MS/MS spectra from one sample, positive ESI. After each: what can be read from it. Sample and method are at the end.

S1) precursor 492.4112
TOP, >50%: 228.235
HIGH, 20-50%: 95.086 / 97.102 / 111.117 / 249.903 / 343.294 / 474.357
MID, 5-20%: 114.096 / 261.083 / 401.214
Small ions: 111.117 C8H15+, 97.102 C7H13+. Tentative formulas, best first: C30H54NO4+ (60% of fragment height). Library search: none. It comes off at 68.9 min.

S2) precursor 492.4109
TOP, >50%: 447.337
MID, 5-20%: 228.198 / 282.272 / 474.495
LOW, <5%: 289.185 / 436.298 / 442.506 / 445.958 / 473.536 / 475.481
Tentative composition C30H54NO4+. This scan alone may not settle the call. It comes off at 67.6 min.

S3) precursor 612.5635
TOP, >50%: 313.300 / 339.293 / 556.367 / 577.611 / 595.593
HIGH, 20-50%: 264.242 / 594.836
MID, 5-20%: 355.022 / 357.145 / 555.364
Tentative composition C37H74NO5+. Much of the strong signal is not assigned to this ion. It comes off at 67.5 min.

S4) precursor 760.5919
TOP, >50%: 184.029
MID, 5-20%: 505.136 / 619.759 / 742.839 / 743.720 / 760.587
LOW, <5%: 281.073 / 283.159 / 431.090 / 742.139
Tentative composition C42H83NO8P+. It comes off at 69.4 min.

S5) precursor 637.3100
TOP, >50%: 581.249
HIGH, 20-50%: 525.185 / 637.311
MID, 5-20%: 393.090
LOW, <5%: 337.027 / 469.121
Mass differences fit C4H8 to 581.249. Tentative formulas, best first: C29H49O15+ (100% of fragment height). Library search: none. It comes off at 70.2 min.

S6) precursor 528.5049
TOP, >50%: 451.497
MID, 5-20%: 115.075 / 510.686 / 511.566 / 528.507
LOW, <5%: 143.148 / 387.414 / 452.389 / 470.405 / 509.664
Tentative composition C32H66NO4+. This scan alone may not settle the call. It comes off at 69.0 min.
Peaks: 528.507 = C32H66NO4+ precursor | 451.497 = C31H63O+ (loss of CH3NO3)

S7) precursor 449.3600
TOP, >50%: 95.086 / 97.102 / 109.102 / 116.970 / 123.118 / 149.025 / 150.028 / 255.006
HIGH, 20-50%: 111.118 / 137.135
Small ions: 137.135 C10H17+, 111.118 C8H15+, 97.102 C7H13+. No formula scored well. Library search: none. It comes off at 70.0 min.

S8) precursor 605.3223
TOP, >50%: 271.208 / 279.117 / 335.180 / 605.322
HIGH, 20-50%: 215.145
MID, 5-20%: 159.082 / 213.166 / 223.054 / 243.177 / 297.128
Likely Bis (2,4-di-tert-butylphenyl) pentaerythritol diphosphite, CC(C)(C)c1ccc(OP2OCC3(CO2)COP(Oc2ccc(C(C)(C)C)cc2C(C)(C)C)OC3)c(C(C)(C)C)c1 or a close isomer (C33H50O6P2, [M+H]+). It comes off at 70.4 min.
Peaks: 605.322 = C33H51O6P2+ precursor | 271.208 = C19H27O+ | 243.177 = C17H23O+ | 215.145 = C15H19O+ | 213.166 = C16H21+ | 159.082 = C11H11O+
Candidates for C33H50O6P2 [M+H]+, with the chance of each: 38% Bis (2,4-di-tert-butylphenyl) pentaerythritol diphosphite, CC(C)(C)c1ccc(OP2OCC3(CO2)COP(Oc2ccc(C(C)(C)C)cc2C(C)(C)C)OC3)c(C(C)(C)C)c1 | 62% other

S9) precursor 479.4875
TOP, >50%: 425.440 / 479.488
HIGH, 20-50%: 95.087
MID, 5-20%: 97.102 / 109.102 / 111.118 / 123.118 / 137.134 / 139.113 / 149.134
Tentative composition C32H63O2+. It comes off at 69.1 min.
Peaks: 479.488 = C32H63O2+ precursor | 425.440 = C28H57O2+ (loss of C4H6) | 149.134 = C11H17+ | 139.113 = C9H15O+ | 137.134 = C10H17+ | 123.118 = C9H15+ | 111.118 = C8H15+ | 109.102 = C8H13+ | 97.102 = C7H13+ | 95.087 = C7H11+

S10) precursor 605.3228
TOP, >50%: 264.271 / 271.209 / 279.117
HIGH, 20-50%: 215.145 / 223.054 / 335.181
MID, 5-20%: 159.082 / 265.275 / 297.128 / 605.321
Likely Bis (2,4-di-tert-butylphenyl) pentaerythritol diphosphite, CC(C)(C)c1ccc(OP2OCC3(CO2)COP(Oc2ccc(C(C)(C)C)cc2C(C)(C)C)OC3)c(C(C)(C)C)c1 or a close isomer (C33H50O6P2, [M+H]+). Likely class: Benzene and substituted derivatives. It comes off at 69.4 min.
Peaks: 605.321 = C33H51O6P2+ precursor | 271.209 = C19H27O+ | 215.145 = C15H19O+ | 159.082 = C11H11O+
Candidates for C33H50O6P2 [M+H]+, with the chance of each: 37% Bis (2,4-di-tert-butylphenyl) pentaerythritol diphosphite, CC(C)(C)c1ccc(OP2OCC3(CO2)COP(Oc2ccc(C(C)(C)C)cc2C(C)(C)C)OC3)c(C(C)(C)C)c1 | 63% other

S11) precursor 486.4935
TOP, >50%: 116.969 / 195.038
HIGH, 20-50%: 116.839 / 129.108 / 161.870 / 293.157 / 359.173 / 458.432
Tentative composition C30H64NO3+. This scan alone may not settle the call. It comes off at 67.5 min.

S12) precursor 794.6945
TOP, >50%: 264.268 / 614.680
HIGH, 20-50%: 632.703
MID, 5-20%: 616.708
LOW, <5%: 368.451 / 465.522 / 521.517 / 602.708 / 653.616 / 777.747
Tentatively the lipid HexCer 42:1;O2 (C48H93NO8, [M+H-H2O]+). It comes off at 69.2 min.

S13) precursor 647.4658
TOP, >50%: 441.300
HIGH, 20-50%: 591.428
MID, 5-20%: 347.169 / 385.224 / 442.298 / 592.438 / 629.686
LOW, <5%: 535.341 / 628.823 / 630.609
[M+H]+ of C42H63O3P; best candidate, uncertain: Irgafos 168, CC(C)(C)c1ccc(OP(Oc2ccc(C(C)(C)C)cc2C(C)(C)C)Oc2ccc(C(C)(C)C)cc2C(C)(C)C)c(C(C)(C)C)c1. This scan alone may not settle the call. It comes off at 69.5 min.
Candidates for C42H63O3P [M+H]+, with the chance of each: 50% Irgafos 168, CC(C)(C)c1ccc(OP(Oc2ccc(C(C)(C)C)cc2C(C)(C)C)Oc2ccc(C(C)(C)C)cc2C(C)(C)C)c(C(C)(C)C)c1 | 3% tris(3,5-ditert-butylphenyl) phosphite, CC(C)(C)c1cc(OP(Oc2cc(C(C)(C)C)cc(C(C)(C)C)c2)Oc2cc(C(C)(C)C)cc(C(C)(C)C)c2)cc(C(C)(C)C)c1 | 47% other

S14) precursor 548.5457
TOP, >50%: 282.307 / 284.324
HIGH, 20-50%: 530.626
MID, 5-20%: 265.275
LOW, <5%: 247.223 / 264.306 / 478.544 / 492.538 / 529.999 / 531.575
The ion is C36H70NO2+. This scan alone may not settle the call. Much of the strong signal is not assigned to this ion. It comes off at 69.7 min.

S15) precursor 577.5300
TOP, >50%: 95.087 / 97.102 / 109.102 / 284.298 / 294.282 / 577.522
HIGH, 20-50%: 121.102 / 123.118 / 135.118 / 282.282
Ion C37H69O4+, likely [M+H-H2O]+ of C37H70O5; structure open. Likely class: Glycerolipids. It comes off at 67.9 min.
Peaks: 577.522 = C37H69O4+ precursor | 135.118 = C10H15+ | 123.118 = C9H15+ | 121.102 = C9H13+ | 109.102 = C8H13+ | 97.102 = C7H13+ | 95.087 = C7H11+

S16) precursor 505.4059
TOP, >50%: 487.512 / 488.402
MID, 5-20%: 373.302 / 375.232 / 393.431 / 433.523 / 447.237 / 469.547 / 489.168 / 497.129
Tentative composition C30H53N2O4+. This scan alone may not settle the call. It comes off at 70.2 min.

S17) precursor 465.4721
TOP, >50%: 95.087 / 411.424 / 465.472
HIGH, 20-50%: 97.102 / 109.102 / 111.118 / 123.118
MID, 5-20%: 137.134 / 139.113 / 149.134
Tentative formulas, best first: C31H61O2+ (100% of fragment height). If C31H61O2+: assigned ions: 411.424 C27H55O2+, 149.134 C11H17+, 139.113 C9H15O+, 137.134 C10H17+, 123.118 C9H15+, 111.118 C8H15+, 109.102 C8H13+, 97.102 C7H13+, 95.087 C7H11+. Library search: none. It comes off at 68.4 min.

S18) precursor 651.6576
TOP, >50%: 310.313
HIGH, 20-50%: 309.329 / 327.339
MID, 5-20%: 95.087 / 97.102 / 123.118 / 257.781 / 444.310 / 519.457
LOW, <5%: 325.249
Likely inorganic or metal-containing ion. This scan alone may not settle the call. It comes off at 68.6 min.

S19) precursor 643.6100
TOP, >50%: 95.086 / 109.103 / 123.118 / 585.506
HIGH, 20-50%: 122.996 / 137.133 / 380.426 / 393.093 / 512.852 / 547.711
Tentative composition C43H79O3+. It comes off at 70.1 min.

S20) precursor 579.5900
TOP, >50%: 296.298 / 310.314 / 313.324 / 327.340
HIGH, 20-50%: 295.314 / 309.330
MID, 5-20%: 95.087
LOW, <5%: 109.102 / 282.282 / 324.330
Tentatively N-[2-(heptadecanoylamino)ethyl]octadecanamide, CCCCCCCCCCCCCCCCCC(=O)NCCNC(=O)CCCCCCCCCCCCCCCC or a related isomer (C37H74N2O2, [M+H]+). Likely class: Fatty Acyls. It comes off at 67.6 min.
Peaks: 327.340 = C20H43N2O+ | 324.330 = C21H42NO+ | 313.324 = C19H41N2O+ | 310.314 = C20H40NO+ | 309.330 = C20H41N2+ | 296.298 = C19H38NO+ | 295.314 = C19H39N2+ | 109.102 = C8H13+ | 95.087 = C7H11+
Candidates for C37H74N2O2 [M+H]+, with the chance of each: 66% N-[2-(heptadecanoylamino)ethyl]octadecanamide, CCCCCCCCCCCCCCCCCC(=O)NCCNC(=O)CCCCCCCCCCCCCCCC | 34% other

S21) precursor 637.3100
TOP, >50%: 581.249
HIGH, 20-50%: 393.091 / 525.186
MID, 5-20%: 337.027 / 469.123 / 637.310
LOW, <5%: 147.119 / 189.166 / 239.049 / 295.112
Mass differences fit C4H8 to 581.249. Tentative formulas, best first: C29H49O15+ (100% of fragment height). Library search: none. It comes off at 69.1 min.

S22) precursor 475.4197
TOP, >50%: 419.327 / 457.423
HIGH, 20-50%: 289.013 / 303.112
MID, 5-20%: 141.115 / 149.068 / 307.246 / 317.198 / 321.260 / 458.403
Tentative composition C31H55O3+. This scan alone may not settle the call. Much of the strong signal is not assigned to this ion. It comes off at 67.9 min.

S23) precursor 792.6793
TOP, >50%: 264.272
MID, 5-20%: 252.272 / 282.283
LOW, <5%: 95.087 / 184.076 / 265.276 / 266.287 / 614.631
Probably HexCer 42:2;O2, C48H91NO8, as [M+H-H2O]+. It comes off at 67.6 min.
Peaks: 282.283 = C18H36NO+ | 264.272 = C18H34N+ | 252.272 = C17H34N+

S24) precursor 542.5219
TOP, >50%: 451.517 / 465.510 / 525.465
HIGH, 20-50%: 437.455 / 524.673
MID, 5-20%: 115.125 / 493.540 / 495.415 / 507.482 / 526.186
Small ions: 115.125 C6H15N2+. No formula scored well. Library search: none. It comes off at 69.7 min.

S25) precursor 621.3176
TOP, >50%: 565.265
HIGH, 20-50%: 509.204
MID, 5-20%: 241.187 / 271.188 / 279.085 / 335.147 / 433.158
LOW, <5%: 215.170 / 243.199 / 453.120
The ion is C33H51O7P2+. This scan alone may not settle the call. It comes off at 69.6 min.

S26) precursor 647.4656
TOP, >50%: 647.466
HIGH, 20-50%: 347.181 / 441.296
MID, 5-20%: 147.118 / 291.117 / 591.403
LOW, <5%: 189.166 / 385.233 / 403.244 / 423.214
Tentatively Irgafos 168, CC(C)(C)c1ccc(OP(Oc2ccc(C(C)(C)C)cc2C(C)(C)C)Oc2ccc(C(C)(C)C)cc2C(C)(C)C)c(C(C)(C)C)c1 or a related isomer (C42H63O3P, [M+H]+). Likely class: Benzene and substituted derivatives. It comes off at 67.5 min.
Peaks: 647.466 = C42H64O3P+ precursor | 591.403 = C38H56O3P+ (loss of C4H8) | 423.214 = C26H32O3P+ | 403.244 = C24H36O3P+ | 189.166 = C14H21+ | 147.118 = C11H15+
Candidates for C42H63O3P [M+H]+, with the chance of each: 31% Irgafos 168, CC(C)(C)c1ccc(OP(Oc2ccc(C(C)(C)C)cc2C(C)(C)C)Oc2ccc(C(C)(C)C)cc2C(C)(C)C)c(C(C)(C)C)c1 | 4% tris(3,5-ditert-butylphenyl) phosphite, CC(C)(C)c1cc(OP(Oc2cc(C(C)(C)C)cc(C(C)(C)C)c2)Oc2cc(C(C)(C)C)cc(C(C)(C)C)c2)cc(C(C)(C)C)c1 | 65% other

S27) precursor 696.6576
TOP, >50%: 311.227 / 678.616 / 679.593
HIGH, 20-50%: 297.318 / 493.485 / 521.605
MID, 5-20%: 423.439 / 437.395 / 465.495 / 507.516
The ion is C43H86NO5+. This scan alone may not settle the call. It comes off at 69.7 min.

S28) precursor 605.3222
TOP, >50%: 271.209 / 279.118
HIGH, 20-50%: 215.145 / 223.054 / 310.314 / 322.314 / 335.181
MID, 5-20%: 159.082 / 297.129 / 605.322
Tentative composition C33H51O6P2+. This scan alone may not settle the call. It comes off at 68.3 min.
Peaks: 605.322 = C33H51O6P2+ precursor | 271.209 = C19H27O+ | 215.145 = C15H19O+ | 159.082 = C11H11O+
Candidates for C33H50O6P2 [M+H]+, with the chance of each: 32% Bis (2,4-di-tert-butylphenyl) pentaerythritol diphosphite, CC(C)(C)c1ccc(OP2OCC3(CO2)COP(Oc2ccc(C(C)(C)C)cc2C(C)(C)C)OC3)c(C(C)(C)C)c1 | 5% CC(C)(C)c1cccc(C(C)(C)C)c1OP1OCC2(CO1)COP(Oc1c(C(C)(C)C)cccc1C(C)(C)C)OC2 | 3% CC(C)(C)c1ccc(OP2COC3(CO2)COP(Oc2ccc(C(C)(C)C)cc2C(C)(C)C)OC3)c(C(C)(C)C)c1 | 60% other

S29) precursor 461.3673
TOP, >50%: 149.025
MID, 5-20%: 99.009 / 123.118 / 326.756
Tentative composition C29H49O4+. It comes off at 68.1 min.
Peaks: 149.025 = C8H5O3+ | 123.118 = C9H15+ | 99.009 = C4H3O3+
Candidates for C29H48O4 [M+H]+, with the chance of each: 30% 1-O-decyl 2-O-undecyl benzene-1,2-dicarboxylate, CCCCCCCCCCCOC(=O)c1ccccc1C(=O)OCCCCCCCCCC | 70% other

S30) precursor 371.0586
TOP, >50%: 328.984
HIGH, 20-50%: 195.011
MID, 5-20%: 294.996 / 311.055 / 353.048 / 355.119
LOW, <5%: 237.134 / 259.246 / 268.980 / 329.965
Likely metal adduct ion. This scan alone may not settle the call. It comes off at 70.2 min.

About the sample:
Sample origin: Mus musculus
MS platform: LTQ Orbitrap Velos
Preparation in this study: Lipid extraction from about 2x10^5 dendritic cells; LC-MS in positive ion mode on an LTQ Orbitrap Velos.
Sample metadata: treatment: untreated; material: dendritic cells; method: lipidomics, positive mode, LTQ Orbitrap Velos; time: 0 h
Data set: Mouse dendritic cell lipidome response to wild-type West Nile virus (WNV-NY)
Keywords: omics, proteomics, West Nile virus
